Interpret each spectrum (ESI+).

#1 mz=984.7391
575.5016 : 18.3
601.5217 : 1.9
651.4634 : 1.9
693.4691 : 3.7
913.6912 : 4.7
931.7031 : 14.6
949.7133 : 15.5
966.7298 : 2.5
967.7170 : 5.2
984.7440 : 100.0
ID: Mass differences fit NH3 to 967.7170, H2O to 966.7298. Formula: undetermined. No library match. RT = 7.4 min

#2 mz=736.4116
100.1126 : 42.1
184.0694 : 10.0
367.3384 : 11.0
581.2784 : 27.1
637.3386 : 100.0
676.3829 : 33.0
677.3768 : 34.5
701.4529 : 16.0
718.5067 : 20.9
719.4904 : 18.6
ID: Fragments with one fitting formula: 100.1126 C6H14N+. Formula: undetermined. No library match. RT = 3.4 min

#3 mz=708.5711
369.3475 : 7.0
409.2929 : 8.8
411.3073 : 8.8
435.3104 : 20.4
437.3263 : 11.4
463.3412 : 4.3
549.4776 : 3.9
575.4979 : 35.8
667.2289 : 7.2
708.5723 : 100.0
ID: Composition C42H78NO7+; not identified further. RT = 7.5 min

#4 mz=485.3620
233.1532 : 33.0 [C15H21O2+]
397.3090 : 100.0 [C27H41O2+]
485.3593 : 45.2 [C31H49O4+ precursor]
ID: Best ion formula, uncertain: C31H49O4+. (p = 0.72). RT = 5.9 min

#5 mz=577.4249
383.3323 : 100.0 [C27H43O+]
577.4247 : 48.4 [C38H57O4+ precursor]
ID: Best ion formula, uncertain: C38H57O4+. (p = 0.72). RT = 5.4 min

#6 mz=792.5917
369.3499 : 45.6 [C27H45+]
435.3082 : 40.1
519.3677 : 17.5
575.5011 : 89.4 [C37H67O4+]
577.5156 : 37.6 [C37H69O4+]
599.5017 : 100.0 [C39H67O4+]
715.5502 : 20.1
732.5530 : 12.7
757.5974 : 63.8
774.6145 : 43.0
ID: Best ion formula, uncertain: C46H83NO7P+. The call may need more than this one scan. (p = 0.50). RT = 7.5 min

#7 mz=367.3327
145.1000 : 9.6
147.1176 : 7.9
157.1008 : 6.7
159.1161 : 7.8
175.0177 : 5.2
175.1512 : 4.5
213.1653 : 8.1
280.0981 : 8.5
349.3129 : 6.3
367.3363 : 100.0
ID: Fragments with one fitting formula: 157.1008 C12H13+, 147.1176 C11H15+. Formula: undetermined. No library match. RT = 3.0 min

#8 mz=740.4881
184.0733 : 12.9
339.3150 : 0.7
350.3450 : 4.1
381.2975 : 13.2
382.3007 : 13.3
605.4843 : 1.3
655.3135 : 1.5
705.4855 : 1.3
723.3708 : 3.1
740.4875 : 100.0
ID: Candidate ion formulas, none certain: C40H71NO9P+ (score 0.09, explains 69%). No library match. RT = 3.7 min

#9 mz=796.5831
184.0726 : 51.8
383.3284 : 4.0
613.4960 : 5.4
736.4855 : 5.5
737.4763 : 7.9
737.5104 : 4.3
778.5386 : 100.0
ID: Best ion formula, uncertain: C45H83NO8P+. RT = 3.7 min

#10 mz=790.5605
184.0732 : 31.0 [C5H15NO4P+]
702.4703 : 1.6 [C37H69NO9P+]
754.5365 : 4.4 [C42H77NO8P+]
756.5511 : 27.1
772.5502 : 36.8 [C42H79NO9P+]
790.5584 : 100.0 [C42H81NO10P+ precursor]
ID: Best ion formula, uncertain: C42H81NO10P+. (p = 0.69). RT = 4.4 min

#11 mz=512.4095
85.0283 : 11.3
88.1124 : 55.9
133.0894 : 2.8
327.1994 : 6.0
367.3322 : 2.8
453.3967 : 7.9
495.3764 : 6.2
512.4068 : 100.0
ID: Candidate ion formulas, none certain: C33H54NO3+ (score 0.58, explains 62%). If right, neutral C33H53NO3, [M+H]+. If C33H54NO3+: fragments: 88.1124 C5H14N+, 85.0283 C4H5O2+. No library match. RT = 5.2 min

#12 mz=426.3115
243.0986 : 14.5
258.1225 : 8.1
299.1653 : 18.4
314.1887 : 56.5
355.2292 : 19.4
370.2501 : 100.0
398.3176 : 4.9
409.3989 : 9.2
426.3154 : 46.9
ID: Mass differences fit C4H8 to 370.2501. Candidate ion formulas, none certain: C26H40N3O2+ (score 0.23, explains 65%). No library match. RT = 5.4 min

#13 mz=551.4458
135.1139 : 5.4
183.1001 : 6.3
205.1966 : 5.3 [C15H25+]
257.2252 : 4.5 [C19H29+]
287.2688 : 4.7
369.3519 : 100.0 [C27H45+]
551.4464 : 84.6 [C37H59O3+ precursor]
ID: Likely the lipid CE 10:3;O (C37H58O3, [M+H]+). (p = 0.72). RT = 7.4 min

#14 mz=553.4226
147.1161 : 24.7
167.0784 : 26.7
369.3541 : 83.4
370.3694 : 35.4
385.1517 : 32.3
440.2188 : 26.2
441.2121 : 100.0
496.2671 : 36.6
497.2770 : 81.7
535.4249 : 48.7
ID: Best ion formula, uncertain: C36H57O4+. This ion alone may not settle the call. RT = 5.6 min

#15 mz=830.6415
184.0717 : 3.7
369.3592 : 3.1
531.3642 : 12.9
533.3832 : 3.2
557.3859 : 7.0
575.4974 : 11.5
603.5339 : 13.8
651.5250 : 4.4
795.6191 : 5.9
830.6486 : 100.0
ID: Best ion formula, uncertain: C50H89NO6P+. This ion alone may not settle the call. RT = 7.8 min

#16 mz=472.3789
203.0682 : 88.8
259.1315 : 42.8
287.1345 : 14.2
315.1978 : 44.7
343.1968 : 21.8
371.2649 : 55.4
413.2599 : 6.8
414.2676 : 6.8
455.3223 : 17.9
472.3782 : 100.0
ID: Best ion formula, uncertain: C30H50NO3+. RT = 3.9 min

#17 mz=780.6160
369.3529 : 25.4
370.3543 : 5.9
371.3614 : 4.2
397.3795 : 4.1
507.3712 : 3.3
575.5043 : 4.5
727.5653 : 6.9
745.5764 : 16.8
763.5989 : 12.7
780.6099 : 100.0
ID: Mass differences fit H2O + NH3 to 745.5764. Formula: undetermined. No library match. RT = 7.1 min

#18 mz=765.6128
579.5331 : 100.0 [C37H71O4+]
580.5367 : 84.3 [C39H68N2O+•]
748.5460 : 12.5
ID: Best ion formula, uncertain: C48H81N2O5+. (p = 0.62). RT = 6.3 min

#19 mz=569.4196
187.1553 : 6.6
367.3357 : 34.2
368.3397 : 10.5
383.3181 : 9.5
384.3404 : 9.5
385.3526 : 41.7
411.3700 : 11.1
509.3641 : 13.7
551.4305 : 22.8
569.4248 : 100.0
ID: Composition C36H57O5+; not identified further. This ion alone may not settle the call. RT = 5.2 min

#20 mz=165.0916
67.0539 : 42.0 [C5H7+]
79.0606 : 31.9
91.0550 : 66.1 [C7H7+]
104.0599 : 54.9
119.0851 : 62.8 [C9H11+]
122.0804 : 39.7
137.0609 : 42.0 [C8H9O2+]
137.0951 : 80.2 [C9H13O+]
147.0781 : 100.0
165.0906 : 77.2 [C10H13O2+ precursor]
ID: Ion C10H13O2+, likely [M+H]+ of C10H12O2; structure open. (p = 0.85). RT = 3.4 min.
Possible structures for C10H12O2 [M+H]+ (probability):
- 2,4,6-trimethylbenzoic acid, Cc1cc(C)c(C(=O)O)c(C)c1, p=0.14
- gibepyrone A, CC=C(C)c1ccc(C)c(=O)o1, p=0.09
- Thymoquinone, CC1=CC(=O)C(C(C)C)=CC1=O, p=0.04
- not listed, p=0.73

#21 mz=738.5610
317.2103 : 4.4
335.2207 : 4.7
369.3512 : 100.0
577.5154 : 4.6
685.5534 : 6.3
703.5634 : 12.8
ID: Candidate ion formulas, none certain: C41H76N3O8+ (score 0.15, explains 88%). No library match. RT = 8.0 min

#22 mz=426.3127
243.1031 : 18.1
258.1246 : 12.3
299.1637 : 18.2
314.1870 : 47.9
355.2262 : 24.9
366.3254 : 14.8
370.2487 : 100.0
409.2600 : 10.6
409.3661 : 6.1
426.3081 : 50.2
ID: Mass differences fit C4H8 to 370.2487. Candidate ion formulas, none certain: C24H45NO3P+ (score 0.10, explains 69%). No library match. RT = 3.7 min

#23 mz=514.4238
135.1156 : 4.3
147.1151 : 6.8
161.1312 : 12.5
215.1793 : 4.6 [C16H23+]
243.2120 : 5.3 [C18H27+]
259.2449 : 7.5
287.2703 : 5.7
369.3492 : 100.0 [C27H45+]
514.4235 : 88.9 [C33H56NO3+ precursor]
ID: Best ion formula, uncertain: C33H56NO3+. (p = 0.86). RT = 6.1 min

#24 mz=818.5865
184.0725 : 18.1 [C5H15NO4P+]
219.1740 : 2.0 [C15H23O+]
369.3543 : 2.7 [C27H45+]
689.3987 : 5.7
745.4590 : 4.0
759.4614 : 1.6
782.5604 : 2.7
784.5856 : 13.9
800.5794 : 27.3 [C44H83NO9P+]
818.5853 : 100.0 [C44H85NO10P+ precursor]
ID: Tentatively the lipid PC 36:2;O2 (C44H84NO10P, [M+H]+). (p = 0.53). RT = 5.1 min

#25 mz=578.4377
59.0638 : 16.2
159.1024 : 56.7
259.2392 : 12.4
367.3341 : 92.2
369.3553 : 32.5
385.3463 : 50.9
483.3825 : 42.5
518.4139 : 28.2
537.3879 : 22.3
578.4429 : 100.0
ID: Fragments with one fitting formula: 159.1024 C8H15O3+. Formula: undetermined. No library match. RT = 5.3 min

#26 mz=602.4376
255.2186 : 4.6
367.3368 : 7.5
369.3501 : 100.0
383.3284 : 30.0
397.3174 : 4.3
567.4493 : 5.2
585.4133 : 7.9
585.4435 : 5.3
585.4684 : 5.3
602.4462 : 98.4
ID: Candidate ion formulas, none certain: C36H60NO6+ (score 0.16, explains 81%). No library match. RT = 3.9 min

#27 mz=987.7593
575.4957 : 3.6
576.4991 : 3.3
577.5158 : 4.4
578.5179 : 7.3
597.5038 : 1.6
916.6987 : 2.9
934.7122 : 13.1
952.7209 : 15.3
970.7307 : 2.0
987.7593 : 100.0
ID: Mass differences fit NH3 to 970.7307, H2O + NH3 to 952.7209. Formula: undetermined. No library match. RT = 7.6 min

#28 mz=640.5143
293.2112 : 32.4 [C18H29O3+]
313.2720 : 19.6 [C19H37O3+]
367.2472 : 13.9 [C21H35O5+]
369.3513 : 36.4
580.4322 : 4.4
605.4757 : 100.0 [C37H65O6+]
623.3187 : 10.9
623.3569 : 11.6
623.4967 : 8.3
ID: Best ion formula, uncertain: C37H70NO7+. RT = 5.4 min

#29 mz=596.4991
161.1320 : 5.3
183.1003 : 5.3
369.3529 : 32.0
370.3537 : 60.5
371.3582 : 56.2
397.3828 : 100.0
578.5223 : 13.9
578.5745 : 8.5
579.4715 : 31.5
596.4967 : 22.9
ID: Mass differences fit NH3 to 579.4715. Fragments with one fitting formula: 161.1320 C12H17+. Formula: undetermined. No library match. RT = 8.0 min

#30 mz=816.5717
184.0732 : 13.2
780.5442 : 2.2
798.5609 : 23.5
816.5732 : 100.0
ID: Best ion formula, uncertain: C44H81NO10P+. The selected precursor is its M+2 isotope peak. RT = 3.7 min

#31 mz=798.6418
184.0722 : 6.3 [C5H15NO4P+]
335.2198 : 2.6 [C20H31O4+]
369.3523 : 31.7 [C27H45+]
391.2826 : 5.8 [C24H39O4+]
397.3821 : 13.3 [C29H49+]
501.3536 : 6.7
575.5006 : 7.3 [C37H67O4+]
703.5603 : 5.0 [C40H80O7P+]
781.5947 : 9.5
798.6343 : 100.0 [C46H89NO7P+ precursor]
ID: Best ion formula, uncertain: C46H89NO7P+. The call may need more than this one scan. (p = 0.63). RT = 7.6 min

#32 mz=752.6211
349.2010 : 7.5 [C20H29O5+]
367.2124 : 6.6
369.3526 : 100.0 [C27H45+]
573.4885 : 13.5 [C37H65O4+]
717.5467 : 9.2
735.5583 : 10.3
ID: Best ion formula, uncertain: C48H82NO5+. (p = 0.69). RT = 7.4 min

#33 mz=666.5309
227.1279 : 13.8 [C12H19O4+]
337.2751 : 18.7 [C21H37O3+]
351.2528 : 13.0 [C21H35O4+]
383.3299 : 10.0
491.3746 : 18.2 [C30H51O5+]
515.4064 : 8.5
531.4043 : 23.5
613.4847 : 61.9 [C39H65O5+]
631.4923 : 47.2 [C39H67O6+]
666.5272 : 100.0 [C39H72NO7+ precursor]
ID: Best ion formula, uncertain: C39H72NO7+. RT = 4.6 min

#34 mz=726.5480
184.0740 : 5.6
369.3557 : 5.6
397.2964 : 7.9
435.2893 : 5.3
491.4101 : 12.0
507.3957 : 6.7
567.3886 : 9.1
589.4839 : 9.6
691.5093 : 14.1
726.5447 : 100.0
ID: Mass differences fit H2O + NH3 to 691.5093. Formula: undetermined. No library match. RT = 5.1 min

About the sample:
Organism: Rattus norvegicus
Feeding state: Fast
Method: reversed phase LC-QTOF
Treatment: ad libitum feeding
Time: 52 weeks of diet
Material: plasma
Genotype: low capacity runner
Project: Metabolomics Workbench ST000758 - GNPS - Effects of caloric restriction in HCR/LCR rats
Keywords: Metabolomics Workbench, ST000758, MS analysis
